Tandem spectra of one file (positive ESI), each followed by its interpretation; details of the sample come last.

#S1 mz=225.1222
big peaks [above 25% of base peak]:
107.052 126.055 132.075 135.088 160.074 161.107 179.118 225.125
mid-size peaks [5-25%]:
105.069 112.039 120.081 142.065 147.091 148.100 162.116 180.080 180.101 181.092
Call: Tentative composition C11H17N2O3+. This scan alone may not settle the call. (p = 0.53). RT = 2.5 min.
Peak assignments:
  225.125: C11H17N2O3+ (precursor)
  180.101: C10H14NO2+ loss of CH3NO
  179.118: C10H15N2O+ loss of CH2O2
  161.107: C10H13N2+ loss of CH2O2 + H2O
  147.091: C9H11N2+ loss of C2H6O3
  142.065: C10H8N+ loss of CH9NO3
  126.055: C6H8NO2+ loss of C5H9NO
  120.081: C8H10N+ loss of C3H7NO3
  112.039: C5H6NO2+ loss of C6H11NO
  105.069: C8H9+ loss of C3H8N2O3

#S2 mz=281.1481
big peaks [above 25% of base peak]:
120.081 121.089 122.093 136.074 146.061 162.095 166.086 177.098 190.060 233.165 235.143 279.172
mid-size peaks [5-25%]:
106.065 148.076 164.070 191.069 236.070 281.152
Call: Mass differences fit CH2O2 to 235.143. RT = 2.7 min

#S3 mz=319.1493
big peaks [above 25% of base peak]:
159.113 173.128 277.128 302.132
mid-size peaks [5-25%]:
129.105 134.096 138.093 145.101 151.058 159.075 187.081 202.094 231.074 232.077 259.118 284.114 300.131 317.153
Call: Formula candidates: C17H23N2O2S+ (72% of fragment height). Mass differences fit H2O + NH3 to 284.114. RT = 2.0 min

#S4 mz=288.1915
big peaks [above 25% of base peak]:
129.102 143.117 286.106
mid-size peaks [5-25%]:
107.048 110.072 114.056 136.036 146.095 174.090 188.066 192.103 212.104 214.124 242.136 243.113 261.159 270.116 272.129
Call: Tentative composition C13H26N3O4+. This scan alone may not settle the call. (p = 0.83). RT = 2.5 min.
Chance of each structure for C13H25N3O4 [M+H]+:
  Gly-Ile-Val, CCC(C)C(NC(=O)CN)C(=O)NC(C(=O)O)C(C)C (0.11)
  Gly-Val-Ile, CCC(C)C(NC(=O)C(NC(=O)CN)C(C)C)C(=O)O (0.10)
  Gly-Val-Leu, CC(C)CC(NC(=O)C(NC(=O)CN)C(C)C)C(=O)O (0.05)
  none of these (0.74)
Peak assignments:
  192.103: C11H14NO2+ loss of C2H12N2O2
  188.066: C6H10N3O4+ loss of C7H16
  146.095: C10H12N+ loss of C3H14N2O4
  143.117: C7H15N2O+ loss of C6H11NO3
  129.102: C6H13N2O+ loss of C7H13NO3
  114.056: C5H8NO2+ loss of C8H18N2O2
  110.072: C5H8N3+ loss of C8H18O4

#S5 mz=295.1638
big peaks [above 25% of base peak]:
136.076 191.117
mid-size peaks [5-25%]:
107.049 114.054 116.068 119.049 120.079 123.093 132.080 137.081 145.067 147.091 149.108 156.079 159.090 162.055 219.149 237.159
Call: Tentative composition C15H23N2O4+. This scan alone may not settle the call. (p = 0.70). RT = 1.9 min.
Peak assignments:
  237.159: C13H21N2O2+ loss of C2H2O2
  219.149: C13H19N2O+ loss of C2H4O3
  191.117: C11H15N2O+ loss of C4H8O3
  162.055: C9H8NO2+ loss of C6H15NO2
  149.108: C9H13N2+ loss of C6H10O4
  147.091: C9H11N2+ loss of C6H12O4
  145.067: C10H9O+ loss of C5H14N2O3
  136.076: C8H10NO+ loss of C7H13NO3
  132.080: C9H10N+ loss of C6H13NO4
  123.093: C7H11N2+ loss of C8H12O4
  119.049: C8H7O+ loss of C7H16N2O3
  114.054: C5H8NO2+ loss of C10H15NO2
  107.049: C7H7O+ loss of C8H16N2O3

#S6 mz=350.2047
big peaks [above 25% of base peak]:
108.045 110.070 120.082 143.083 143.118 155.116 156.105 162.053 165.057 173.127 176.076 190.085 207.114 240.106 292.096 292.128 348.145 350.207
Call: Tentative composition C16H29N3NaO4+. Another ion of the same compound would help confirm this. (p = 0.62). RT = 2.7 min.
Peak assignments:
  350.207: C16H29N3NaO4+ (precursor)
  292.128: C12H19N3NaO4+ loss of C4H10
  155.116: C6H16N2NaO+ loss of C10H13NO3
  143.118: C7H15N2O+
  120.082: C8H10N+
  108.045: C6H6NO+

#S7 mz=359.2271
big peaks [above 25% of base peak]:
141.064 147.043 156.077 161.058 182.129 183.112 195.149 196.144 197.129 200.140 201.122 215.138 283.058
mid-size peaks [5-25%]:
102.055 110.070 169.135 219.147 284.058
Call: By mass alone: 102.055 C4H8NO2+. RT = 2.3 min

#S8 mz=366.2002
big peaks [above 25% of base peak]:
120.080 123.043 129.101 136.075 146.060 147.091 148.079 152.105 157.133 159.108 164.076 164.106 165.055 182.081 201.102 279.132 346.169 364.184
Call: Tentative composition C18H28N3O5+. This scan alone may not settle the call. (p = 0.63). RT = 2.7 min.
Chance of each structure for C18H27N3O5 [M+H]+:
  Phe-Leu-Ser, CC(C)CC(NC(=O)C(N)Cc1ccccc1)C(=O)NC(CO)C(=O)O (0.11)
  Phe-Ile-Ser, CCC(C)C(NC(=O)C(N)Cc1ccccc1)C(=O)NC(CO)C(=O)O (0.09)
  Phe-Ser-Leu, CC(C)CC(NC(=O)C(CO)NC(=O)C(N)Cc1ccccc1)C(=O)O (0.03)
  none of these (0.77)
Peak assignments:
  279.132: C14H19N2O4+ loss of C4H9NO
  201.102: C12H13N2O+ loss of C6H15NO4
  182.081: C9H12NO3+ loss of C9H16N2O2
  165.055: C9H9O3+
  164.106: C10H14NO+
  157.133: C8H17N2O+
  147.091: C9H11N2+
  146.060: C9H8NO+
  136.075: C8H10NO+
  129.101: C6H13N2O+
  120.080: C8H10N+

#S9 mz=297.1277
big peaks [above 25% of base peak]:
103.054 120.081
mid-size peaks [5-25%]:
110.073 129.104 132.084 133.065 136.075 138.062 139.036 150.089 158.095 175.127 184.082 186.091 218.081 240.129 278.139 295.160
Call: Ion C14H21N2O3S+, likely [M+H]+ of C14H20N2O3S; structure open. This scan alone may not settle the call. (p = 0.78). RT = 2.7 min.
Peak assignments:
  218.081: C12H12NO3+ loss of C2H9NS
  186.091: C12H12NO+ loss of C2H9NO2S
  184.082: C9H14NOS+ loss of C5H7NO2
  136.075: C8H10NO+ loss of C6H11NO2S
  133.065: C9H9O+ loss of C5H12N2O2S
  132.084: C6H14NS+ loss of C8H7NO3
  129.104: C6H13N2O+ loss of C8H8O2S
  120.081: C8H10N+ loss of C6H11NO3S
  103.054: C8H7+ loss of C6H14N2O3S

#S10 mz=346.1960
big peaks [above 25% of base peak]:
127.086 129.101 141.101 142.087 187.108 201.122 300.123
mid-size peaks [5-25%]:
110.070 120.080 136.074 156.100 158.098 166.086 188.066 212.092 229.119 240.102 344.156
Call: Tentative composition C15H28N3O6+. This scan alone may not settle the call. (p = 0.70). RT = 2.7 min.
Chance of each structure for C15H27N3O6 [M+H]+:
  Val-Asp-Ile, CCC(C)C(NC(=O)C(CC(=O)O)NC(=O)C(N)C(C)C)C(=O)O (0.10)
  Asp-Val-Leu, CC(C)CC(NC(=O)C(NC(=O)C(N)CC(=O)O)C(C)C)C(=O)O (0.04)
  Leu-Asp-Val, CC(C)CC(N)C(=O)NC(CC(=O)O)C(=O)NC(C(=O)O)C(C)C (0.03)
  none of these (0.83)
Peak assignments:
  229.119: C10H17N2O4+ loss of C5H11NO2
  212.092: C10H14NO4+ loss of C5H14N2O2
  201.122: C9H17N2O3+ loss of C6H11NO3
  188.066: C6H10N3O4+ loss of C9H18O2
  187.108: C8H15N2O3+ loss of C7H13NO3
  166.086: C9H12NO2+ loss of C6H16N2O4
  158.098: C11H12N+ loss of C4H16N2O6
  142.087: C7H12NO2+
  141.101: C7H13N2O+
  129.101: C6H13N2O+
  127.086: C6H11N2O+
  120.080: C8H10N+
  110.070: C5H8N3+

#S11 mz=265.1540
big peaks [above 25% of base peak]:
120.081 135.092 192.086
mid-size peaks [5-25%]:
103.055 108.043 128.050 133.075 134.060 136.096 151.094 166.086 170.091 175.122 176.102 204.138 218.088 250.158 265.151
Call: Tentative composition C14H21N2O3+. This scan alone may not settle the call. (p = 0.72). RT = 2.3 min.
Peak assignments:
  204.138: C13H18NO+ loss of CH3NO2
  166.086: C9H12NO2+ loss of C5H9NO
  136.096: C5H14NO3+ loss of C9H7N
  135.092: C8H11N2+ loss of C6H10O3
  134.060: C8H8NO+ loss of C6H13NO2
  133.075: C8H9N2+ loss of C6H12O3
  128.050: C9H6N+ loss of C5H15NO3
  120.081: C8H10N+ loss of C6H11NO3
  108.043: C6H6NO+ loss of C8H15NO2
  103.055: C8H7+ loss of C6H14N2O3

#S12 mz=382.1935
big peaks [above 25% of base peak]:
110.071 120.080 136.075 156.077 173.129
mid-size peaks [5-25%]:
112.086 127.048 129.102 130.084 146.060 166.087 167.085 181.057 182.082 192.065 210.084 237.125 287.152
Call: Tentative composition C16H29N3NaO6+. Another ion of the same compound would help confirm this. (p = 0.51). RT = 2.8 min.
Peak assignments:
  287.152: C14H23O6+ loss of C2H6N3Na
  210.084: C7H13N3NaO3+ loss of C9H16O3
  182.082: C9H12NO3+
  166.087: C9H12NO2+
  146.060: C9H8NO+
  129.102: C6H13N2O+
  127.048: C3H8N2NaO2+

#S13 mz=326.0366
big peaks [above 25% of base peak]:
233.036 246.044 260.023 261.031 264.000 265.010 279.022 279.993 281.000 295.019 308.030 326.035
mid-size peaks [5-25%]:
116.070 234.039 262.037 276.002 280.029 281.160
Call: Tentative composition C11H12N5O3S2+. (p = 0.88). RT = 2.0 min.
Peak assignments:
  326.035: C11H12N5O3S2+ (precursor)
  308.030: C11H10N5O2S2+ loss of H2O
  276.002: C10H6N5OS2+ loss of CH6O2
  264.000: C9H6N5OS2+ loss of C2H6O2
  260.023: C10H6N5O2S+ loss of CH6OS
  246.044: C10H8N5OS+ loss of CH4O2S

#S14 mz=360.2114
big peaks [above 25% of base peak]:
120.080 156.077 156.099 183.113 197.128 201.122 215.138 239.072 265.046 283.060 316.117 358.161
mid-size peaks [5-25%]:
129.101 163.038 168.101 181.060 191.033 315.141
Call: Tentative composition C16H30N3O6+. This scan alone may not settle the call. (p = 0.76). RT = 2.5 min.
Chance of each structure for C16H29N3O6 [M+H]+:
  Leu-Glu-Val, CC(C)CC(N)C(=O)NC(CCC(=O)O)C(=O)NC(C(=O)O)C(C)C (0.10)
  Val-Glu-Ile, CCC(C)C(NC(=O)C(CCC(=O)O)NC(=O)C(N)C(C)C)C(=O)O (0.06)
  Glu-Val-Leu, CC(C)CC(NC(=O)C(NC(=O)C(N)CCC(=O)O)C(C)C)C(=O)O (0.05)
  Ile-Glu-Val, CCC(C)C(N)C(=O)NC(CCC(=O)O)C(=O)NC(C(=O)O)C(C)C (0.05)
  none of these (0.74)
Peak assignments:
  215.138: C10H19N2O3+ loss of C6H11NO3
  201.122: C9H17N2O3+ loss of C7H13NO3
  197.128: C10H17N2O2+ loss of C6H13NO4
  183.113: C9H15N2O2+ loss of C7H15NO4
  181.060: C8H9N2O3+ loss of C8H21NO3
  168.101: C9H14NO2+ loss of C7H16N2O4
  156.077: C6H10N3O2+
  129.101: C6H13N2O+
  120.080: C8H10N+

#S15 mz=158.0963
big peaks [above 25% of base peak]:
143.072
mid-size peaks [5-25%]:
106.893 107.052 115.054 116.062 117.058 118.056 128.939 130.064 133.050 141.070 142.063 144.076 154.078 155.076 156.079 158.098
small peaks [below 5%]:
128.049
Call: Ion C11H12N+, likely [M+H]+ of C11H11N; structure open. This scan alone may not settle the call. (p = 0.72). RT = 2.0 min.
Peak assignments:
  158.098: C11H12N+ (precursor)
  141.070: C11H9+ loss of NH3
  130.064: C9H8N+ loss of C2H4
  128.049: C9H6N+ loss of C2H6
  115.054: C9H7+ loss of C2H5N

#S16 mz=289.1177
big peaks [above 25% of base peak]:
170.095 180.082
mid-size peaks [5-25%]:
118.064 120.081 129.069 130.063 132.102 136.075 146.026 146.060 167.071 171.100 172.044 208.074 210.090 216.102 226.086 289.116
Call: Ion C15H17N2O4+, likely [M+H]+ of C15H16N2O4; structure open. This scan alone may not settle the call. (p = 0.89). RT = 2.7 min.
Chance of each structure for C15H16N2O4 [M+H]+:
  O=C(O)CCC1NC(C(=O)O)Cc2c1[nH]c1ccccc21 (0.39)
  O=C(O)CCC1(C(=O)O)NCCc2c1[nH]c1ccccc21 (0.07)
  none of these (0.54)
Peak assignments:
  226.086: C14H12NO2+ loss of CH5NO2
  216.102: C13H14NO2+ loss of C2H3NO2
  180.082: C13H10N+ loss of C2H7NO4
  170.095: C12H12N+ loss of C3H5NO4
  167.071: C9H11O3+ loss of C6H6N2O
  146.060: C9H8NO+ loss of C6H9NO3
  136.075: C8H10NO+ loss of C7H7NO3
  129.069: C10H9+ loss of C5H8N2O4
  120.081: C8H10N+ loss of C7H7NO4
  118.064: C8H8N+ loss of C7H9NO4

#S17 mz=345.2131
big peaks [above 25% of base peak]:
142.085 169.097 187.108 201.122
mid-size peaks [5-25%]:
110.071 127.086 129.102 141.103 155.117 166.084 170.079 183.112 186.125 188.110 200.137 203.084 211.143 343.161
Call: Ion C15H29N4O5+, likely [M+H]+ of C15H28N4O5; structure open. This scan alone may not settle the call. (p = 0.87). RT = 2.6 min.
Peak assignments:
  201.122: C9H17N2O3+ loss of C6H12N2O2
  187.108: C8H15N2O3+ loss of C7H14N2O2
  186.125: C8H16N3O2+ loss of C7H13NO3
  170.079: C3H12N3O5+ loss of C12H17N
  169.097: C8H13N2O2+ loss of C7H16N2O3
  166.084: C4H12N3O4+ loss of C11H17NO
  155.117: C8H15N2O+ loss of C7H14N2O4
  141.103: C7H13N2O+
  129.102: C6H13N2O+
  127.086: C6H11N2O+
  110.071: C5H8N3+

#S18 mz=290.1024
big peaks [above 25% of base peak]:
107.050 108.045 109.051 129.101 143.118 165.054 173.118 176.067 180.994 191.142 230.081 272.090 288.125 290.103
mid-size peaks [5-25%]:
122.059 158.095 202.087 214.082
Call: Tentative composition C15H16NO5+. This scan alone may not settle the call. (p = 0.70). RT = 2.1 min.
Peak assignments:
  290.103: C15H16NO5+ (precursor)
  272.090: C15H14NO4+ loss of H2O
  230.081: C13H12NO3+ loss of C2H4O2
  202.087: C12H12NO2+ loss of C3H4O3
  165.054: C9H9O3+ loss of C6H7NO2
  158.095: C11H12N+ loss of C4H4O5
  122.059: C7H8NO+ loss of C8H8O4
  109.051: C3H9O4+ loss of C12H7NO
  108.045: C6H6NO+ loss of C9H10O4
  107.050: C7H7O+ loss of C8H9NO4

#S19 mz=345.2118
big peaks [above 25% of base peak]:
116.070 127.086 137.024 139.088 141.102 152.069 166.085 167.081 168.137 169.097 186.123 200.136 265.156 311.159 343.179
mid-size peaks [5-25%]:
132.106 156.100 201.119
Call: Ion C15H29N4O5+, likely [M+H]+ of C15H28N4O5; structure open. This scan alone may not settle the call. (p = 0.81). RT = 2.2 min.
Chance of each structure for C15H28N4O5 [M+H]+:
  Asn-Val-Leu, CC(C)CC(NC(=O)C(NC(=O)C(N)CC(N)=O)C(C)C)C(=O)O (0.15)
  Asn-Val-Ile, CCC(C)C(NC(=O)C(NC(=O)C(N)CC(N)=O)C(C)C)C(=O)O (0.04)
  none of these (0.81)
Peak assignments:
  265.156: C14H21N2O3+ loss of CH8N2O2
  186.123: C8H16N3O2+ loss of C7H13NO3
  169.097: C8H13N2O2+ loss of C7H16N2O3
  167.081: C8H11N2O2+ loss of C7H18N2O3
  141.102: C7H13N2O+
  139.088: C7H11N2O+
  137.024: C7H5O3+
  127.086: C6H11N2O+

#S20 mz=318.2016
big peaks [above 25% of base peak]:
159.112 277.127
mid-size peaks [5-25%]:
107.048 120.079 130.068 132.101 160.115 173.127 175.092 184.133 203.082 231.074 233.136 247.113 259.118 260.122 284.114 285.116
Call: Tentative composition C14H28N3O5+. This scan alone may not settle the call. RT = 2.2 min

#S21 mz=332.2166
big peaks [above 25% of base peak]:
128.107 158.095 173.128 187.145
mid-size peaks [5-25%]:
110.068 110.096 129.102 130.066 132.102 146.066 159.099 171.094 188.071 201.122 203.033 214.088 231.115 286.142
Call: Ion C15H30N3O5+, likely [M+H]+ of C15H29N3O5; structure open. This scan alone may not settle the call. (p = 0.82). RT = 2.3 min.
Peak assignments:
  187.145: C9H19N2O2+ loss of C6H11NO3
  173.128: C8H17N2O2+ loss of C7H13NO3
  171.094: C11H11N2+ loss of C4H19NO5
  132.102: C6H14NO2+
  130.066: C9H8N+
  129.102: C6H13N2O+
  128.107: C7H14NO+
  110.096: C7H12N+

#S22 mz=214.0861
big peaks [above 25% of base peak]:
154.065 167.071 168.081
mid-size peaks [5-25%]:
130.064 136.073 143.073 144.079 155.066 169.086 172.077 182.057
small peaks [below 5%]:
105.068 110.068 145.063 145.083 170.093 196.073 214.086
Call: Ion C13H12NO2+, likely [M+H]+ of C13H11NO2; structure open. This scan alone may not settle the call. (p = 0.74). RT = 2.8 min.
Peak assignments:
  214.086: C13H12NO2+ (precursor)
  172.077: C11H10NO+ loss of C2H2O
  168.081: C12H10N+ loss of CH2O2
  154.065: C11H8N+ loss of C2H4O2
  130.064: C9H8N+ loss of C4H4O2

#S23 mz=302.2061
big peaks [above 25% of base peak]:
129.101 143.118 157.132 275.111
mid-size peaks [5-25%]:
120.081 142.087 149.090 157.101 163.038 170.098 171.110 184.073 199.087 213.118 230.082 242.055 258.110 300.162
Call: Tentative composition C14H28N3O4+. This scan alone may not settle the call. RT = 2.3 min

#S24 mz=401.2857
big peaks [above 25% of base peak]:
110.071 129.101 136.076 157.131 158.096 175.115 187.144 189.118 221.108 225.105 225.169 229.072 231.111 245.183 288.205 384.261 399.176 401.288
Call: Ion C18H37N6O4+, likely [M+H]+ of C18H36N6O4; structure open. This scan alone may not settle the call. (p = 0.74). RT = 2.4 min.
Peak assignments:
  401.288: C18H37N6O4+ (precursor)
  384.261: C18H34N5O4+ loss of NH3
  288.205: C12H26N5O3+ loss of C6H11NO
  231.111: C8H15N4O4+ loss of C10H22N2
  225.169: C6H21N6O3+ loss of C12H16O
  158.096: C11H12N+
  136.076: C8H10NO+
  110.071: C5H8N3+

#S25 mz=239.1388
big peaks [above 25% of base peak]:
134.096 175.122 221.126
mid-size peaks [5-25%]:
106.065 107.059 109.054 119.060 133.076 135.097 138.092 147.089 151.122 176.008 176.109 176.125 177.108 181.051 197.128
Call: Tentative composition C12H19N2O3+. This scan alone may not settle the call. (p = 0.86). RT = 2.7 min.
Peak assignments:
  197.128: C10H17N2O2+ loss of C2H2O
  176.109: C11H14NO+ loss of CH5NO2
  175.122: C11H15N2+ loss of CH2O2 + H2O
  138.092: C8H12NO+ loss of C4H7NO2
  134.096: C9H12N+ loss of C3H7NO3
  133.076: C8H9N2+ loss of C4H10O3
  119.060: C7H7N2+ loss of C5H12O3
  106.065: C7H8N+ loss of C5H11NO3

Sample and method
Organisms in the study include: Homo sapiens, Rattus norvegicus
Mass spectrometer: maXis
Preparation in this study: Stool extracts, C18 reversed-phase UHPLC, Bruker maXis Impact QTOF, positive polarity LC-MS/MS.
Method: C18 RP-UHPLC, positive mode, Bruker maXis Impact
Material: stool
Project: Global Stool Dataset - C18-LC-MS/MS Positive polarity
MassIVE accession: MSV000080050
